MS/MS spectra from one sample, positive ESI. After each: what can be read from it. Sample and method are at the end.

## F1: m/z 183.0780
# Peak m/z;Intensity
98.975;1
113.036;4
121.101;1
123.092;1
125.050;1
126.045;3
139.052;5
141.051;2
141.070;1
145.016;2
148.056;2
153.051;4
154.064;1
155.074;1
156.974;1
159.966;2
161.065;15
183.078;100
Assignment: Tentative composition C6H16O4P+. This scan alone may not settle the call. Retention 2.0 min.

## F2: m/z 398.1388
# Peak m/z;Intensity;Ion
134.062;7;
160.043;19;
162.058;5;C6H12NO2S+
187.057;7;C12H11S+
190.052;5;
215.045;5;
217.061;13;C11H9N2O3+
222.076;9;C11H12NO4+
247.075;6;C9H15N2O4S+
249.083;8;
336.095;8;
349.086;53;C16H17N2O5S+ (loss of CH7NO)
353.116;9;C16H21N2O5S+ (loss of CH3NO)
364.102;4;
381.112;100;C17H21N2O6S+ (loss of NH3)
382.116;18;
383.115;11;
398.142;11;C17H24N3O6S+ precursor
Assignment: Tentative composition C17H24N3O6S+. This scan alone may not settle the call. (p = 0.81). Retention 2.1 min.
Possible structures for C17H23N3O6S [M+H]+ (probability): 20% COC(=O)C(NC(=O)C(N)c1ccc(O)cc1)C1NC(C(=O)O)C(C)(C)S1; 80% not listed

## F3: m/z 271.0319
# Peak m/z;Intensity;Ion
108.046;20;
116.029;6;
145.021;3;
156.011;100;C6H6NO2S+ (*S(=O)(=O)c1ccc(N)cc1)
157.017;5;
158.008;3;
271.033;64;C9H11N4O2S2+ precursor
Assignment: Likely sulfamethizole, Cc1nnc(NS(=O)(=O)c2ccc(N)cc2)s1 (C9H10N4O2S2, [M+H]+). Class: Benzene and substituted derivatives. (p = 0.89). Retention 2.1 min.
Possible structures for C9H10N4O2S2 [M+H]+ (probability): 89% sulfamethizole, Cc1nnc(NS(=O)(=O)c2ccc(N)cc2)s1; 11% not listed

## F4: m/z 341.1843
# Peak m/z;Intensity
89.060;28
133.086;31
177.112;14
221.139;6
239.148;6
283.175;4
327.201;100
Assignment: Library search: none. No confident formula. Fragments with one fitting formula: 133.086 C6H13O3+, 89.060 C4H9O2+. Commonly read as 133.086 (polyethylene glycol unit), 89.060 (polyethylene glycol unit), though other structures fit. Retention 2.1 min.

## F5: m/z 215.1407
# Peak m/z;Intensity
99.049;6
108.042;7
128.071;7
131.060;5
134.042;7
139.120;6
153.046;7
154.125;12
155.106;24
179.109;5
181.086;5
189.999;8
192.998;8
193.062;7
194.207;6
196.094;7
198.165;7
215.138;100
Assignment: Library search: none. No confident formula. Fragments with one fitting formula: 128.071 C6H10NO2+. Retention 2.1 min.

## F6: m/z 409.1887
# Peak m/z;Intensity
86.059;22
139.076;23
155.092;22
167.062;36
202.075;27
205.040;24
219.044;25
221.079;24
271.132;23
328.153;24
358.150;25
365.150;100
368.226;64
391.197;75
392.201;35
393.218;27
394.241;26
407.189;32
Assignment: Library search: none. No confident formula. Fragments with one fitting formula: 155.092 C6H11N4O+, 86.059 C4H8NO+. Retention 2.1 min.

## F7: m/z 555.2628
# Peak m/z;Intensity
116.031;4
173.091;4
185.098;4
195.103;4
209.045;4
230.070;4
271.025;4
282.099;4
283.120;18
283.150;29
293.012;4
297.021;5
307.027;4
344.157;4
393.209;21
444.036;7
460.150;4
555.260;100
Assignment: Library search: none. No confident formula. Losses from the precursor: C6H10O5 to 393.209. Fragments with one fitting formula: 173.091 C7H13N2O3+. Retention 2.1 min.

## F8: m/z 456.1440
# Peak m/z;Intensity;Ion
123.042;11;C5H5N3O+•
156.011;21;C6H6NO2S+
160.042;23;C6H10NO2S+
183.059;12;C8H11N2OS+
185.063;25;C9H13O2S+
187.048;10;
217.062;19;
243.034;12;C13H9NO2S+•
252.091;15;C9H18NO5S+
271.033;15;C10H9NO8+•
279.095;10;C17H15N2S+
307.087;11;C15H17NO4S+•
316.058;18;C11H14N3O6S+
349.083;28;C13H19NO8S+•
350.093;11;C16H18N2O5S+•
439.116;100;C19H23N2O8S+ (loss of NH3)
439.278;12;
440.107;16;
Assignment: C19H26N3O8S+; most likely C19H22N2O8S as [M+NH4]+. No structure assigned. This scan alone may not settle the call. (p = 0.72). Retention 2.2 min.

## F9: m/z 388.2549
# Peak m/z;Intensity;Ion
89.060;29;C4H9O2+
95.085;8;C7H11+
113.058;5;
123.079;7;
133.085;31;C6H13O3+
149.097;4;
177.113;12;C8H17O4+
207.138;37;C13H19O2+
221.142;4;
371.228;100;C16H35O9+ (loss of NH3)
372.229;13;
388.258;11;
Assignment: Tentatively Octaethylene glycol, OCCOCCOCCOCCOCCOCCOCCOCCO (C16H34O9, [M+NH4]+). This scan alone may not settle the call. (p = 0.53). Retention 2.2 min.
Possible structures for C16H34O9 [M+NH4]+ (probability): 53% Octaethylene glycol, OCCOCCOCCOCCOCCOCCOCCOCCO; 47% not listed

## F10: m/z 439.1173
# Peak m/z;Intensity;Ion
114.036;10;
133.029;14;
146.047;14;C8H6N2O+•
160.042;95;C6H10NO2S+
162.039;12;C5H8NO5+
185.051;8;
187.056;11;
189.064;8;
217.063;10;C8H13N2O3S+
218.065;8;C8H12NO6+
252.088;12;C15H12N2O2+•
279.094;8;C17H15N2S+
280.079;7;C17H14NOS+
349.087;100;
350.093;14;C16H18N2O5S+•
411.117;14;
421.103;9;
439.115;31;C19H23N2O8S+ precursor
Assignment: Tentative composition C19H23N2O8S+. Another ion of the same compound would help confirm this. (p = 0.75). Retention 2.2 min.

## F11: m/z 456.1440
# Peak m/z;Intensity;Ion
134.060;12;C8H8NO+
160.043;35;C6H10NO2S+
162.054;13;C9H8NO2+
185.057;9;
187.051;10;
217.062;26;
252.087;13;C12H14NO5+
255.043;11;C10H11N2O4S+
280.083;18;
305.082;12;
307.092;12;C14H15N2O6+
349.087;57;
350.091;10;
409.175;19;
410.181;9;
439.117;100;C19H23N2O8S+ (loss of NH3)
440.121;21;
456.140;24;C19H26N3O8S+ precursor
Assignment: C19H26N3O8S+; most likely C19H22N2O8S as [M+NH4]+. No structure assigned. (p = 0.76). Retention 2.2 min.

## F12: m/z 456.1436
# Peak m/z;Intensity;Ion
134.061;6;
146.045;7;C5H8NO4+
160.043;37;C6H10NO2S+
162.056;8;C9H8NO2+
185.054;7;C7H9N2O4+
187.054;11;
217.060;14;C11H9N2O3+
252.086;10;C12H14NO5+
280.081;12;C13H14NO6+
305.078;9;
307.093;12;C14H15N2O6+
321.092;10;
349.087;49;
350.087;8;C16H16NO8+
409.175;16;
439.117;100;C19H23N2O8S+ (loss of NH3)
440.120;17;
456.142;24;C19H26N3O8S+ precursor
Assignment: C19H26N3O8S+; most likely C19H22N2O8S as [M+NH4]+. No structure assigned. (p = 0.77). Retention 2.2 min.

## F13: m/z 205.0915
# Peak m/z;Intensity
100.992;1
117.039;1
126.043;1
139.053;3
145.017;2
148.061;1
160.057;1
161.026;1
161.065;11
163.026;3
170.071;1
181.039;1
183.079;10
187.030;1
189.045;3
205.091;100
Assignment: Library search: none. No confident formula. Retention 2.2 min.

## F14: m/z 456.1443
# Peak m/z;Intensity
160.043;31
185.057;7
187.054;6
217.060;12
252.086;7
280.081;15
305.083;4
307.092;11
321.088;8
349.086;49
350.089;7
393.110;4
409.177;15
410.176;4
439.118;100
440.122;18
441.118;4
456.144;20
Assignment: C19H26N3O8S+; most likely C19H22N2O8S as [M+NH4]+. No structure assigned. Retention 2.2 min.

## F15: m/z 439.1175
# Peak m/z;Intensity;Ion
107.049;8;C7H7O+
114.038;10;C5H8NS+
133.030;12;
134.061;7;
146.044;16;C5H8NO4+
160.042;100;C6H10NO2S+
217.062;21;
234.024;12;C7H8NO8+
252.085;17;C12H14NO5+
255.049;8;C11H11O7+
280.083;8;
305.082;7;
307.090;13;C18H15N2OS+
349.085;90;C16H17N2O5S+ (loss of C3H6O3)
350.092;17;C16H18N2O5S+•
351.087;8;
411.122;9;C18H23N2O7S+ (loss of CO)
439.113;35;C19H23N2O8S+ precursor
Assignment: Tentative composition C19H23N2O8S+. (p = 0.69). Retention 2.2 min.

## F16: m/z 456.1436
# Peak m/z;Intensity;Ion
160.043;27;C6H10NO2S+
162.055;6;C9H8NO2+
185.055;6;C7H9N2O4+
187.056;6;C3H11N2O7+
217.060;13;C11H9N2O3+
252.087;7;C12H14NO5+
280.082;15;C13H14NO6+
307.093;9;C14H15N2O6+
321.089;8;C15H17N2O4S+
349.085;54;C16H17N2O5S+
350.089;9;
351.086;6;
409.173;16;
411.123;6;C18H23N2O7S+ (loss of CH3NO)
439.118;100;C19H23N2O8S+ (loss of NH3)
440.122;16;
441.120;5;
456.142;25;C19H26N3O8S+ precursor
Assignment: C19H26N3O8S+; most likely C19H22N2O8S as [M+NH4]+. No structure assigned. (p = 0.77). Retention 2.3 min.

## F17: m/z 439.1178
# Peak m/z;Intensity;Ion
114.040;10;
133.027;10;
146.045;16;C5H8NO4+
160.042;77;C6H10NO2S+
161.044;6;
162.057;6;C6H12NO2S+
185.055;5;C7H9N2O4+
217.063;7;
234.021;6;C11H8NO3S+
252.089;23;
255.041;5;
280.078;5;C17H14NOS+
307.092;11;C14H15N2O6+
345.073;6;C13H17N2O7S+ (loss of C6H6O)
349.086;100;C16H17N2O5S+ (loss of C3H6O3)
350.086;12;C16H16NO8+ (loss of C3H7NS)
411.123;10;C18H23N2O7S+ (loss of CO)
439.120;26;C19H23N2O8S+ precursor
Assignment: Tentative composition C19H23N2O8S+. Another ion of the same compound would help confirm this. (p = 0.65). Retention 2.3 min.

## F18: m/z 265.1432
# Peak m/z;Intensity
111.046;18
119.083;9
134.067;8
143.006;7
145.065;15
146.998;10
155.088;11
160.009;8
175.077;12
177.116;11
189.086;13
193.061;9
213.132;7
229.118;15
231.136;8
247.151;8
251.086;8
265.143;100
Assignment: Tentative composition C15H21O4+. Retention 2.3 min.

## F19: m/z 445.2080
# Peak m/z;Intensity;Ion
111.042;3;
155.107;5;
159.081;6;
160.087;4;
175.078;6;
187.112;7;C13H15O+
189.095;3;
193.087;7;
217.123;11;
235.133;4;C14H19O3+
247.134;20;
265.144;100;C15H21O4+
266.146;20;
Assignment: Likely dihydrophaseic acid 4-O-glucoside, CC(C=CC1(O)C2(C)COC1(C)CC(OC1OC(CO)C(O)C(O)C1O)C2)=CC(=O)O or a close isomer (C21H32O10, [M+H]+). This scan alone may not settle the call. (p = 0.76). Retention 2.3 min.
Possible structures for C21H32O10 [M+H]+ (probability): 76% dihydrophaseic acid 4-O-glucoside, CC(C=CC1(O)C2(C)COC1(C)CC(OC1OC(CO)C(O)C(O)C1O)C2)=CC(=O)O; 24% not listed

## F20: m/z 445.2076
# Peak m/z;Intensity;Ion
159.080;3;
159.120;4;
175.077;3;
193.085;7;C11H13O3+
199.113;3;
211.111;4;C15H15O+
217.123;3;
247.133;15;C15H19O3+
265.144;100;C15H21O4+
266.147;14;
Assignment: [M+H]+ of C21H32O10; a weak lead is dihydrophaseic acid 4-O-glucoside, CC(C=CC1(O)C2(C)COC1(C)CC(OC1OC(CO)C(O)C(O)C1O)C2)=CC(=O)O or something close to it. Class: Prenol lipids. (p = 0.70). Retention 2.3 min.
Possible structures for C21H32O10 [M+H]+ (probability): 70% dihydrophaseic acid 4-O-glucoside, CC(C=CC1(O)C2(C)COC1(C)CC(OC1OC(CO)C(O)C(O)C1O)C2)=CC(=O)O; 9% CC1C2(OC3OC(CO)C(O)C(O)C3O)CC34CC(=O)OC3(CC(O)C4C)C1(C)CO2; 21% not listed

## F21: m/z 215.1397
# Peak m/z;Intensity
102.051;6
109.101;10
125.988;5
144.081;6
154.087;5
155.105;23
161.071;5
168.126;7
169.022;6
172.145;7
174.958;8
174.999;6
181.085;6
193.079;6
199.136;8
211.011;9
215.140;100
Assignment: Ion formula C10H19N2O3+; adduct and structure open. This scan alone may not settle the call. Retention 2.3 min.

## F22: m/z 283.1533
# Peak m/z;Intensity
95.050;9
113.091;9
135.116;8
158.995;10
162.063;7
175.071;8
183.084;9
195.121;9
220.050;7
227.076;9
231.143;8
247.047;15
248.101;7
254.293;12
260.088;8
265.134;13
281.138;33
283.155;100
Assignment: Ion formula C15H23O5+; adduct and structure open. This scan alone may not settle the call. Retention 2.3 min.

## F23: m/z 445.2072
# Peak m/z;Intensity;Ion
147.081;4;
159.079;4;
193.087;12;
217.123;4;
247.136;13;
248.132;3;
265.144;100;C15H21O4+
266.147;14;
Assignment: [M+H]+ of C21H32O10; a weak lead is dihydrophaseic acid 4-O-glucoside, CC(C=CC1(O)C2(C)COC1(C)CC(OC1OC(CO)C(O)C(O)C1O)C2)=CC(=O)O or something close to it. This scan alone may not settle the call. (p = 0.56). Retention 2.3 min.
Possible structures for C21H32O10 [M+H]+ (probability): 56% dihydrophaseic acid 4-O-glucoside, CC(C=CC1(O)C2(C)COC1(C)CC(OC1OC(CO)C(O)C(O)C1O)C2)=CC(=O)O; 44% not listed

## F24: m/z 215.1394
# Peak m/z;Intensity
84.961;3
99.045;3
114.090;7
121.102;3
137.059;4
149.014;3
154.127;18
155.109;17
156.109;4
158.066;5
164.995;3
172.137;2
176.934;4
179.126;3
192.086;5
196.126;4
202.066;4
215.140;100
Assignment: Ion formula C10H19N2O3+; adduct and structure open. This scan alone may not settle the call. Retention 2.3 min.

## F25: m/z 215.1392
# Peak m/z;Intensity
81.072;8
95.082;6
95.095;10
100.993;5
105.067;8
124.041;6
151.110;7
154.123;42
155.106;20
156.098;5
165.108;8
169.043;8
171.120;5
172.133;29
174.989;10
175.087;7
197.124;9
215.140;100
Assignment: C10H19N2O3+; most likely C10H18N2O3 as [M+H]+. No structure assigned. Retention 2.4 min.
